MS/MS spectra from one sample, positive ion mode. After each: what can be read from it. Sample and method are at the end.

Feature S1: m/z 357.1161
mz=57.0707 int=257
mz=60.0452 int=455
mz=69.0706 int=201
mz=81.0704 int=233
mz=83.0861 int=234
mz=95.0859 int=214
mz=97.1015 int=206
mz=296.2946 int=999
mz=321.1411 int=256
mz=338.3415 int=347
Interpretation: Precursor loses HCl to 321.1411. Fragments with one fitting formula: 97.1015 C7H13+, 95.0859 C7H11+, 83.0861 C6H11+, 81.0704 C6H9+, 69.0706 C5H9+, 60.0452 C2H6NO+. Retention time: 27.1 min.

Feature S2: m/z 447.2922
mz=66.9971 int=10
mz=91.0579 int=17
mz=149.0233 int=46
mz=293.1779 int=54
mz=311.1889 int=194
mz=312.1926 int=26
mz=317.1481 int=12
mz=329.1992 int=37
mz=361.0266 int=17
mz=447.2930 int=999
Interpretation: The ion is C21H44NaO8+. Another ion of the same compound would help confirm this. Retention time: 27.1 min.

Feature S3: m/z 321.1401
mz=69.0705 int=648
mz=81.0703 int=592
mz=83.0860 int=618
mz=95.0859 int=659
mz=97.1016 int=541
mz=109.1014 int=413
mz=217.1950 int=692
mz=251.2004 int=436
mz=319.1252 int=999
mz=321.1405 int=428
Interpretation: Fragments with one fitting formula: 109.1014 C8H13+, 97.1016 C7H13+, 95.0859 C7H11+, 83.0860 C6H11+, 81.0703 C6H9+, 69.0705 C5H9+. Retention time: 27.1 min.

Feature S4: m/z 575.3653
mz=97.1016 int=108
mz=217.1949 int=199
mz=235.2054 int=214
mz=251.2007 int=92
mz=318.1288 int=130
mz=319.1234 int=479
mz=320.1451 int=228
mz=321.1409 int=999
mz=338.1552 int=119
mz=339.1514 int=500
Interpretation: Fragments with one fitting formula: 97.1016 C7H13+. Retention time: 27.1 min.

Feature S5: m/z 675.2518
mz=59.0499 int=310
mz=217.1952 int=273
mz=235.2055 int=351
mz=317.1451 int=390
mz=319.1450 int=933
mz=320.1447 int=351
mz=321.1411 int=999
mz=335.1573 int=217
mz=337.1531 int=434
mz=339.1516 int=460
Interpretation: Fragments with one fitting formula: 59.0499 C3H7O+. Retention time: 27.1 min.

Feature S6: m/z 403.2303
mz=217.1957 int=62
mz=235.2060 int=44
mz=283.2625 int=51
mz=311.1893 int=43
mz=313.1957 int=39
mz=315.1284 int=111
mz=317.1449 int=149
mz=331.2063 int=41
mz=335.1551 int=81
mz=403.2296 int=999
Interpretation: No confident match or formula. Retention time: 27.1 min.

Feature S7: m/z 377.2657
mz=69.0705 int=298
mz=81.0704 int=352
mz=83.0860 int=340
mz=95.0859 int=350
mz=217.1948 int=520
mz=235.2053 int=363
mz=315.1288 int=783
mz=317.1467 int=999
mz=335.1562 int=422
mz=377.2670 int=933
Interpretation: Fragments with one fitting formula: 95.0859 C7H11+, 83.0860 C6H11+, 81.0704 C6H9+, 69.0705 C5H9+. Retention time: 27.2 min.

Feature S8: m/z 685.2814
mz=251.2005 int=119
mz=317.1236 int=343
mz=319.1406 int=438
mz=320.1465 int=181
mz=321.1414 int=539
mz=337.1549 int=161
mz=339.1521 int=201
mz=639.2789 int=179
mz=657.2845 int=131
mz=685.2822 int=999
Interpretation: Precursor loses CH2O2 to 639.2789. Retention time: 27.2 min.

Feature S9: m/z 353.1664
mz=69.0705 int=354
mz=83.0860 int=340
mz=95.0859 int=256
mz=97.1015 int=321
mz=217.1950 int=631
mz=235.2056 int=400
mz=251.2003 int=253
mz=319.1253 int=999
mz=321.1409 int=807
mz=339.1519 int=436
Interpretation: Precursor loses CH4O to 321.1409. Fragments with one fitting formula: 97.1015 C7H13+, 95.0859 C7H11+, 83.0860 C6H11+, 69.0705 C5H9+. Candidate ion formulas, none certain: C23H26ClO+ (score 0.24, explains 78%). Retention time: 27.2 min.

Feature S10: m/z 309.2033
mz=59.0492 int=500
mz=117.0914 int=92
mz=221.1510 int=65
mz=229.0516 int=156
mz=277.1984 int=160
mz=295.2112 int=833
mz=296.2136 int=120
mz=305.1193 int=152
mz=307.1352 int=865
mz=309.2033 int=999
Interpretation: Tentative composition C16H30NaO4+. The call may need more than this one scan. Much of the strong signal is not assigned to this ion. Retention time: 27.2 min.

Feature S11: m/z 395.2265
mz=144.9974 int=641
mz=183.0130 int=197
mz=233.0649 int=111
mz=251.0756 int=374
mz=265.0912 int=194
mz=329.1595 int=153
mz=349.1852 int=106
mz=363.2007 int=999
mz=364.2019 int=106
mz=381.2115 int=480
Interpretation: Precursor loses CH4O to 363.2007, C2H6O to 349.1852. Retention time: 27.2 min.

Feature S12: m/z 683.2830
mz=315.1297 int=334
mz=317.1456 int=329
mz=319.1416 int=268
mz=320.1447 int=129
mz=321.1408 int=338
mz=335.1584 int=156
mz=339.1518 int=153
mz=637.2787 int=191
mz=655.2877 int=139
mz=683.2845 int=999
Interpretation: Precursor loses CH2O2 to 637.2787. Retention time: 27.2 min.

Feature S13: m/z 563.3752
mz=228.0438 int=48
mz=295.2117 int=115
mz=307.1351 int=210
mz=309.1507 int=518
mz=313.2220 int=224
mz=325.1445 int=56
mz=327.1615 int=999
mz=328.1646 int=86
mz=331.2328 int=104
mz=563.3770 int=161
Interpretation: The ion is C27H56NaO10+. Another ion of the same compound would help confirm this. Retention time: 27.2 min.

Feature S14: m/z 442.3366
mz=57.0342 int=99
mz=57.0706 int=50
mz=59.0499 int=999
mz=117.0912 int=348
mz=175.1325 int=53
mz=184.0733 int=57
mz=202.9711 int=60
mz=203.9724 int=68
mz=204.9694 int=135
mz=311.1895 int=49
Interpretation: [M+NH4]+ of C21H44O8; probably PPG (7), CC(O)COC(C)COC(C)COC(C)COC(C)COC(C)COC(C)CO or a near isomer. Likely class: Organooxygen compounds. (p = 0.89). Retention time: 27.2 min.
Ranked candidates for C21H44O8 [M+NH4]+: PPG (7), CC(O)COC(C)COC(C)COC(C)COC(C)COC(C)COC(C)CO, p=0.32; CC(O)COCC(C)OCC(C)OCC(C)OCC(C)OCC(C)OCC(C)O, p=0.06; none of these, p=0.62
Peaks: 57.0342 C3H5O+; 57.0706 C4H9+; 59.0499 C3H7O+; 117.0912 C6H13O2+; 175.1325 C9H19O3+

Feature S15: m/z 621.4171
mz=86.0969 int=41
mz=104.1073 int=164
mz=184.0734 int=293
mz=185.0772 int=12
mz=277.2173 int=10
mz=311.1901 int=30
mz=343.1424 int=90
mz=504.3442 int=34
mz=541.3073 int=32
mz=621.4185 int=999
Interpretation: Fragments with one fitting formula: 104.1073 C5H14NO+, 86.0969 C5H12N+. Retention time: 27.2 min.

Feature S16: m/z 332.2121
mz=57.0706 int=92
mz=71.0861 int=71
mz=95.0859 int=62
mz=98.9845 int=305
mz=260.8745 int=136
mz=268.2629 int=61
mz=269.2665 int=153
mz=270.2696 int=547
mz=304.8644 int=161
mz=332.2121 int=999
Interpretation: Fragments with one fitting formula: 95.0859 C7H11+, 71.0861 C5H11+, 57.0706 C4H9+. Retention time: 27.2 min.

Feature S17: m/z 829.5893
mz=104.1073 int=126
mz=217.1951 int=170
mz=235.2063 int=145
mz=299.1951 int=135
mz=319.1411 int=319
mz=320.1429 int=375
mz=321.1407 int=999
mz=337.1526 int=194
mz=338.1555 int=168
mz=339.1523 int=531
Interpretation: Fragments with one fitting formula: 104.1073 C5H14NO+. Retention time: 27.2 min.

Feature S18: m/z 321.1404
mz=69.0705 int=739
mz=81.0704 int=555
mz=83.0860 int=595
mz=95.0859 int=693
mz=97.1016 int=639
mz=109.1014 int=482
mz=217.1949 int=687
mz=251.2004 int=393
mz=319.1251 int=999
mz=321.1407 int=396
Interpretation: Fragments with one fitting formula: 109.1014 C8H13+, 97.1016 C7H13+, 95.0859 C7H11+, 83.0860 C6H11+, 81.0704 C6H9+, 69.0705 C5H9+. Candidate ion formulas, none certain: C22H22Cl+ (score 0.23, explains 81%). Retention time: 27.2 min.

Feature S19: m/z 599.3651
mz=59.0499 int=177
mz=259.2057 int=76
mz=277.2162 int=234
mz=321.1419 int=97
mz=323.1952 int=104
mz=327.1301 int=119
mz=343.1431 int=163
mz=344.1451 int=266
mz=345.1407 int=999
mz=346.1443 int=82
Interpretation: Candidate ion formulas, none certain: C29H51N4O9+ (score 0.10, explains 80%). Retention time: 27.2 min.

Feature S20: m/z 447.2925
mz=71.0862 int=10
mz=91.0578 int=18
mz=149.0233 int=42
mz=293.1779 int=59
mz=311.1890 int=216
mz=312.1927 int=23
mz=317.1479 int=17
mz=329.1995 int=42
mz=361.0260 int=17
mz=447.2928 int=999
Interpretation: The ion is C21H44NaO8+. Another ion of the same compound would help confirm this. Retention time: 27.2 min.

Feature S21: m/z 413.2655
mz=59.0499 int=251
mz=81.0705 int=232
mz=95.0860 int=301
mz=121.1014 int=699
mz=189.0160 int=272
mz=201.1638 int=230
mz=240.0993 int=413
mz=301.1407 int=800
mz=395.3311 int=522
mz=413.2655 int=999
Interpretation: Fragments with one fitting formula: 121.1014 C9H13+, 95.0860 C7H11+, 81.0705 C6H9+, 59.0499 C3H7O+. Retention time: 27.2 min.

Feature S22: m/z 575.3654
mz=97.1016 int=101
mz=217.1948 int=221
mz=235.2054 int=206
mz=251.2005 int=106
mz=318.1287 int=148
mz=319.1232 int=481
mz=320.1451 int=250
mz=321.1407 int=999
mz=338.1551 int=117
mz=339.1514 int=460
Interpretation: Fragments with one fitting formula: 97.1016 C7H13+. Retention time: 27.2 min.

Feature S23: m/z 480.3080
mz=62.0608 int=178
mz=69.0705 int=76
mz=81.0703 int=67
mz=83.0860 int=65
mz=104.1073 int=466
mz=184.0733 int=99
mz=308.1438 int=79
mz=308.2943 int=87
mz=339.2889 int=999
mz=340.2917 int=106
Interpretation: The ion is C23H47NO7P+. Retention time: 27.2 min.

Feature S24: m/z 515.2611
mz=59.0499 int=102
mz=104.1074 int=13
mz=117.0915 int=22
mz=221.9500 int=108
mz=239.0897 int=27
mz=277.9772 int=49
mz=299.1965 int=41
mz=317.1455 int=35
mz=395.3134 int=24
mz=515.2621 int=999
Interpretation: Fragments with one fitting formula: 117.0915 C6H13O2+, 104.1074 C5H14NO+, 59.0499 C3H7O+. Retention time: 27.2 min.

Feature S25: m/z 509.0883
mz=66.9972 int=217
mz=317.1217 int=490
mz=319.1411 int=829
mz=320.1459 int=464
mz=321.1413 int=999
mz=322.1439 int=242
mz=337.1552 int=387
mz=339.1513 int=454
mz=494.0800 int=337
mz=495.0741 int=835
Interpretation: Unassigned. Retention time: 27.2 min.

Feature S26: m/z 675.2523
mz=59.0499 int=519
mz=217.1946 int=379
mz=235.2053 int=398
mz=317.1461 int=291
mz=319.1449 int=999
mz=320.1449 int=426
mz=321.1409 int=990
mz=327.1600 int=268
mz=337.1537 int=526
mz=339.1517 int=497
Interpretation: Fragments with one fitting formula: 59.0499 C3H7O+. Retention time: 27.2 min.

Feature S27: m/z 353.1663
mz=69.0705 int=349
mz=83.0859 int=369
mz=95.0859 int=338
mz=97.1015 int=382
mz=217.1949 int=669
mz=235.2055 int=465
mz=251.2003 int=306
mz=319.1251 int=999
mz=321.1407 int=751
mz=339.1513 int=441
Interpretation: Precursor loses CH4O to 321.1407. Fragments with one fitting formula: 97.1015 C7H13+, 95.0859 C7H11+, 83.0859 C6H11+, 69.0705 C5H9+. Candidate ion formulas, none certain: C23H26ClO+ (score 0.24, explains 78%). Retention time: 27.3 min.

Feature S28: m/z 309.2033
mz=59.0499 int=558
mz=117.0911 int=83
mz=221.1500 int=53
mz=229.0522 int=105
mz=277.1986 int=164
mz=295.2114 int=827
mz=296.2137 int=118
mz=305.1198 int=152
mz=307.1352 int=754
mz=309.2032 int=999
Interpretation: Tentative composition C16H30NaO4+. The call may need more than this one scan. Much of the strong signal is not assigned to this ion. Retention time: 27.3 min.

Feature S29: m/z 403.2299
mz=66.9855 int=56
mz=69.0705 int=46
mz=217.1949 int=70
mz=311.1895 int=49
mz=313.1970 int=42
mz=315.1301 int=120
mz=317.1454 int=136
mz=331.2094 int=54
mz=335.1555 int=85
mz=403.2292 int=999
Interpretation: Fragments with one fitting formula: 69.0705 C5H9+. Retention time: 27.3 min.

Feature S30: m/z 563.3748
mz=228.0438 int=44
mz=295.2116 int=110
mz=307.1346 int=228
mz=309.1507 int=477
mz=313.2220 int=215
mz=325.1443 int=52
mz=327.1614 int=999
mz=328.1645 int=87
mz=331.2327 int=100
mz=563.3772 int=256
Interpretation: The ion is C27H56NaO10+. Another ion of the same compound would help confirm this. Retention time: 27.3 min.

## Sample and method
Species: Bathymodiolus azoricus
Mass spectrometer: Q Exactive
Preparation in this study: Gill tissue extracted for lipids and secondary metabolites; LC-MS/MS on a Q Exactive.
Material: gill tissue
Study: Bathymodiolus comp
Tags: metabolomics
MassIVE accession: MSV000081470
